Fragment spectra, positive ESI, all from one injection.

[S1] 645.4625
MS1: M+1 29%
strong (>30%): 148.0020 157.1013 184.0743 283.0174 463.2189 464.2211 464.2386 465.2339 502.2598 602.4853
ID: Low-mass fragments fit 157.1013 C12H13+. Formula: undetermined. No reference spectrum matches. tR 875 s. Collision energy 15.

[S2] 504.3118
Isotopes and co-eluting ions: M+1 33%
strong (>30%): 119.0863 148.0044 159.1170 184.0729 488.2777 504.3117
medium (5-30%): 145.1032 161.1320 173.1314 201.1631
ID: Low-mass fragments fit 159.1170 C12H15+, 119.0863 C9H11+. Formula: undetermined. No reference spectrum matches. tR 732 s. Collision energy 15.

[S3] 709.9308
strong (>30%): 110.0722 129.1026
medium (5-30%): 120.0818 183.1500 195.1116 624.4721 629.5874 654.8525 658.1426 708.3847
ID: Low-mass fragments fit 129.1026 C6H13N2O+, 120.0818 C8H10N+. Possible markers: 120.0818 (phenylalanine immonium). Formula: undetermined. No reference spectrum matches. The spectrum may be mixed. tR 601 s. Collision energy 15.

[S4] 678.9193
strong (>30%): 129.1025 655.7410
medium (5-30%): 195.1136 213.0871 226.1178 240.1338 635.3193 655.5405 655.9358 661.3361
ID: Low-mass fragments fit 129.1025 C6H13N2O+. Formula: undetermined. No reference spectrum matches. The spectrum may be mixed. tR 599 s. Collision energy 15.

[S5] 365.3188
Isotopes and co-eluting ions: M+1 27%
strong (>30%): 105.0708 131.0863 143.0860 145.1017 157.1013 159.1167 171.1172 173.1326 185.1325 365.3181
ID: Ranked ion formulas (unconfirmed): C27H41+, score 0.85. Assuming C27H41+: fragments: 185.1325 C14H17+, 173.1326 C13H17+, 171.1172 C13H15+, 159.1167 C12H15+, 157.1013 C12H13+, 145.1017 C11H13+, 143.0860 C11H11+, 131.0863 C10H11+, 105.0708 C8H9+. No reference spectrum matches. tR 741 s. Collision energy 15.

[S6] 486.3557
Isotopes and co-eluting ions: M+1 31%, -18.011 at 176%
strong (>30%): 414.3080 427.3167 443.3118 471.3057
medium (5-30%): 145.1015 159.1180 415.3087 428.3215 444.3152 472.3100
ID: Best ion formula, uncertain: C30H48NO4+. This ion alone may not settle the call. tR 707 s. Collision energy 15.

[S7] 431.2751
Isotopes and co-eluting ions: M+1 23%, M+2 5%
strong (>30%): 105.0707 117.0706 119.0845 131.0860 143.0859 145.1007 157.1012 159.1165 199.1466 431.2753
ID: Best ion formula, uncertain: C24H40NaO5+. Estimated probability 0.54. tR 671 s. Collision energy 15.
Peak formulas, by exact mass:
m/z 431.2753 precursor
m/z 159.1165 C12H15+
m/z 157.1012 C12H13+
m/z 145.1007 C11H13+
m/z 143.0859 C11H11+
m/z 131.0860 C10H11+
m/z 117.0706 C9H9+
m/z 105.0707 C8H9+

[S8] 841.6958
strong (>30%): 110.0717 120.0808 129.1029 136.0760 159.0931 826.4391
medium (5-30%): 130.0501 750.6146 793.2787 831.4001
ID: Low-mass fragments fit 136.0760 C8H10NO+, 130.0501 C5H8NO3+, 129.1029 C6H13N2O+, 120.0808 C8H10N+. Possible markers: 136.0760 (tyrosine immonium), 120.0808 (phenylalanine immonium). Formula: undetermined. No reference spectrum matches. The spectrum may be mixed. tR 959 s. Collision energy 15.

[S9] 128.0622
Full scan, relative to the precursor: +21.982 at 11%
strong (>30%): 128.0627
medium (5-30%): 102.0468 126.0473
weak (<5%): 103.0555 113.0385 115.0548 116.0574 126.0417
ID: Low-mass fragments fit 115.0548 C9H7+, 113.0385 C9H5+. Formula: undetermined. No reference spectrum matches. tR 643 s. Collision energy 15.

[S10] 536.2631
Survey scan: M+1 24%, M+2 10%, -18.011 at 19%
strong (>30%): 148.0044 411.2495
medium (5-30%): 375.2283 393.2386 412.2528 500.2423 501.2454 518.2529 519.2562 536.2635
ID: Best ion formula, uncertain: C26H43NNaO7S+. This ion alone may not settle the call. tR 628 s. Collision energy 15.

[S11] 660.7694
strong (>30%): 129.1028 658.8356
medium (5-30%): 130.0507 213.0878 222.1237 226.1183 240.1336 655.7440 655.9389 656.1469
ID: Low-mass fragments fit 130.0507 C5H8NO3+, 129.1028 C6H13N2O+. Formula: undetermined. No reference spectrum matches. The spectrum may be mixed. tR 599 s. Collision energy 15.

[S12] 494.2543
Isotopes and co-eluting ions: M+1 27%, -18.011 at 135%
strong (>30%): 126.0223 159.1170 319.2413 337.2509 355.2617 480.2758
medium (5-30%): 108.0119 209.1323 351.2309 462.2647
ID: Best ion formula, uncertain: C26H40NO6S+. Likely class: Steroids and steroid derivatives. Estimated probability 0.81. tR 621 s. Collision energy 15.
Peak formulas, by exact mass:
m/z 319.2413 C24H31+
m/z 209.1323 C16H17+
m/z 159.1170 C12H15+
m/z 126.0223 C2H8NO3S+
m/z 108.0119 C2H6NO2S+

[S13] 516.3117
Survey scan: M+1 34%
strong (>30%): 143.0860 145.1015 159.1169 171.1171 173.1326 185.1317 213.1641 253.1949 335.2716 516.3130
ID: Low-mass fragments fit 173.1326 C13H17+, 171.1171 C13H15+, 159.1169 C12H15+, 145.1015 C11H13+, 143.0860 C11H11+. Formula: undetermined. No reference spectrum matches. tR 702 s. Collision energy 15.

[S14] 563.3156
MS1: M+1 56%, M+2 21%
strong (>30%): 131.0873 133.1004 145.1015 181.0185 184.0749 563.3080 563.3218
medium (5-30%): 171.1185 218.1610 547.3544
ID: Low-mass fragments fit 145.1015 C11H13+. Formula: undetermined. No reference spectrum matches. tR 659 s. Collision energy 15.

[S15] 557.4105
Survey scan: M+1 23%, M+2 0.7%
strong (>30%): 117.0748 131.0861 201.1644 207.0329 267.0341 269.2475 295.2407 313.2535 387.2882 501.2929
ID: Low-mass fragments fit 131.0861 C10H11+. Formula: undetermined. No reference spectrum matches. tR 878 s. Collision energy 15.

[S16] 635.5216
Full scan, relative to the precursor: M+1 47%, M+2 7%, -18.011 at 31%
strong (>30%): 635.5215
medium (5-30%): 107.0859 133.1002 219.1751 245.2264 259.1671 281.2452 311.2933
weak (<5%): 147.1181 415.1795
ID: Low-mass fragments fit 107.0859 C8H11+. Formula: undetermined. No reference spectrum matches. tR 895 s. Collision energy 15.

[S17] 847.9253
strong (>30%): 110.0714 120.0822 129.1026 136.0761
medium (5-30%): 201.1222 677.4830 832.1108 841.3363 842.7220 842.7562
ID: Low-mass fragments fit 136.0761 C8H10NO+, 129.1026 C6H13N2O+, 110.0714 C5H8N3+. Possible markers: 136.0761 (tyrosine immonium), 110.0714 (histidine immonium). Formula: undetermined. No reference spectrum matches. The spectrum may be mixed. tR 956 s. Collision energy 15.

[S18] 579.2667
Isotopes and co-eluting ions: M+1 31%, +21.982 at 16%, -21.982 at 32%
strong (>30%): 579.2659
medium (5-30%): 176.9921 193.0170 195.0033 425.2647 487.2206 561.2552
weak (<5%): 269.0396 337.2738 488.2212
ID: Formula: undetermined. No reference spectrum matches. tR 845 s. Collision energy 15.

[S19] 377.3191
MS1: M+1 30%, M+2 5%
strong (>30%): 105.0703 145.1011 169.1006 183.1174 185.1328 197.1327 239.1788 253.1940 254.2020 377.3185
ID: Low-mass fragments fit 145.1011 C11H13+, 105.0703 C8H9+. Formula: undetermined. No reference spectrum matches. tR 715 s. Collision energy 15.

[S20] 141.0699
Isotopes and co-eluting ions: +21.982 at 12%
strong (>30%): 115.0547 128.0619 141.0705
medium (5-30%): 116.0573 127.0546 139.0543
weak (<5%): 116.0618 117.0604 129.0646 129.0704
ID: Best ion formula, uncertain: C11H9+. Estimated probability 0.88. tR 644 s. Collision energy 15.
Peak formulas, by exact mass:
m/z 141.0705 precursor
m/z 128.0619 C10H8+•
m/z 127.0546 C10H7+ (loss of CH2)
m/z 115.0547 C9H7+ (loss of C2H2)

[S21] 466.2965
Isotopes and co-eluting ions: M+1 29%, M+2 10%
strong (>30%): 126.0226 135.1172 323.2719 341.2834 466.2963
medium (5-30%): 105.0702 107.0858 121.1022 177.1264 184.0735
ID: Low-mass fragments fit 135.1172 C10H15+, 121.1022 C9H13+, 107.0858 C8H11+, 105.0702 C8H9+. Formula: undetermined. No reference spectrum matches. tR 732 s. Collision energy 15.

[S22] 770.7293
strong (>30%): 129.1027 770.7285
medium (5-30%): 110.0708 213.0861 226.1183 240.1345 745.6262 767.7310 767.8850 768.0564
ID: Low-mass fragments fit 129.1027 C6H13N2O+, 110.0708 C5H8N3+. Possible markers: 110.0708 (histidine immonium). Formula: undetermined. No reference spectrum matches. The spectrum may be mixed. tR 600 s. Collision energy 15.

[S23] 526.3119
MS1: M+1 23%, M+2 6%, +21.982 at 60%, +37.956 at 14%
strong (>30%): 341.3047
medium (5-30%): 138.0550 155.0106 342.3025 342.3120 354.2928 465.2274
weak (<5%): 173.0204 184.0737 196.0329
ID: A weak lead: LPS 18:0, C24H48NO9P, [M+H]+. Estimated probability 0.55. tR 952 s. Collision energy 15.
Peak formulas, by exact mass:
m/z 342.3025 C20H40NO3+
m/z 341.3047 C21H41O3+
m/z 184.0737 C5H15NO4P+
m/z 155.0106 C3H8O5P+
m/z 138.0550 C7H8NO2+

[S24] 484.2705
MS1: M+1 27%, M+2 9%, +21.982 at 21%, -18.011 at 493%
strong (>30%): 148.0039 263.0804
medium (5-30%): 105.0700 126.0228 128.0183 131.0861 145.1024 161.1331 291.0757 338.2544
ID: Best ion formula, uncertain: C25H42NO6S+. This ion alone may not settle the call. Estimated probability 0.67. tR 606 s. Collision energy 15.
Peak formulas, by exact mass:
m/z 338.2544 C16H36NO6+
m/z 263.0804 C13H13NO5+•
m/z 161.1331 C12H17+
m/z 145.1024 C11H13+
m/z 131.0861 C10H11+
m/z 128.0183 CH6NO6+
m/z 126.0228 C2H8NO3S+
m/z 105.0700 C8H9+

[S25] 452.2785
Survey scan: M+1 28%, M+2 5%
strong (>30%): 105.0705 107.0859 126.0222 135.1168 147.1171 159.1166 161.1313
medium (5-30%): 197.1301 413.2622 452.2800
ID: Low-mass fragments fit 159.1166 C12H15+, 147.1171 C11H15+, 135.1168 C10H15+, 107.0859 C8H11+, 105.0705 C8H9+. Formula: undetermined. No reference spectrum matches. tR 622 s. Collision energy 15.

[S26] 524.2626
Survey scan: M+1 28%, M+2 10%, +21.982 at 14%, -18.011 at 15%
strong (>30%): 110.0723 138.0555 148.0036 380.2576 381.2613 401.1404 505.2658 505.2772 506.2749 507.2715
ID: Low-mass fragments fit 138.0555 C7H8NO2+. Formula: undetermined. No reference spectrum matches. tR 605 s. Collision energy 15.

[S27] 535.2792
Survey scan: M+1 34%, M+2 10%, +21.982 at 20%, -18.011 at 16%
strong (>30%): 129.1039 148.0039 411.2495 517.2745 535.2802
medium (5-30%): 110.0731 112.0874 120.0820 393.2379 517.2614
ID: Best ion formula, uncertain: C26H44N2NaO6S+. This ion alone may not settle the call. Estimated probability 0.58. tR 597 s. Collision energy 15.
Peak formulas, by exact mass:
m/z 535.2802 precursor
m/z 517.2745 C26H42N2NaO5S+ (loss of H2O)
m/z 120.0820 C8H10N+

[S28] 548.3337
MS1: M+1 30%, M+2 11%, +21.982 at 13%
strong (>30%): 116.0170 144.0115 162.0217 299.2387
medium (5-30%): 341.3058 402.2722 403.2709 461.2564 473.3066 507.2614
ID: Neutral losses: C2H5NO2 to 473.3066. Formula: undetermined. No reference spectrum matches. tR 729 s. Collision energy 15.

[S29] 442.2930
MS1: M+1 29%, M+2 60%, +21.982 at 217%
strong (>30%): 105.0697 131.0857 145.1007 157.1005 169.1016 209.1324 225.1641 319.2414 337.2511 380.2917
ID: Best ion formula, uncertain: C27H40NO4+. Estimated probability 0.81. tR 657 s. Collision energy 15.
Peak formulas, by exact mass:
m/z 319.2414 C24H31+
m/z 225.1641 C17H21+
m/z 209.1324 C16H17+
m/z 169.1016 C13H13+
m/z 145.1007 C11H13+
m/z 131.0857 C10H11+
m/z 105.0697 C8H9+

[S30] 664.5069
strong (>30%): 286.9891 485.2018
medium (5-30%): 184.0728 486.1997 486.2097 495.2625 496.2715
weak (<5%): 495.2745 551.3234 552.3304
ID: Likely multiply charged ion. This ion alone may not settle the call. Estimated probability 0.90. The spectrum may be mixed. tR 850 s. Collision energy 15.

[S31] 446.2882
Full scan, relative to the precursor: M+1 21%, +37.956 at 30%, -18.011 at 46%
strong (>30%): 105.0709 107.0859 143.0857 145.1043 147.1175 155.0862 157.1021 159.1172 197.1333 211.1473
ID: Best ion formula, uncertain: C26H40NO5+. tR 659 s. Collision energy 15.

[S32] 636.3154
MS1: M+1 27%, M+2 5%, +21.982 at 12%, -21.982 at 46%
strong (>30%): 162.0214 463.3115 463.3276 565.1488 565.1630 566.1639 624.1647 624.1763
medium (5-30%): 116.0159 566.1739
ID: Formula: undetermined. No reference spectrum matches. tR 720 s. Collision energy 15.

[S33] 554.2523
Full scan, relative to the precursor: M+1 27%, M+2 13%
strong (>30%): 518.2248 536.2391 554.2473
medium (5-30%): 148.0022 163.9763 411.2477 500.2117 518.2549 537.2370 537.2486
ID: Formula: undetermined. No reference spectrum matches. tR 621 s. Collision energy 15.

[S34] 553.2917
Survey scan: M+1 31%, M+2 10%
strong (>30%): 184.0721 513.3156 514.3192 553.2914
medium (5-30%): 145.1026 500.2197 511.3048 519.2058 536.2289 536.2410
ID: Formula: undetermined. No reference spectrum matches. tR 671 s. Collision energy 15.

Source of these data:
MS platform: Waters SYNAPT G2-S
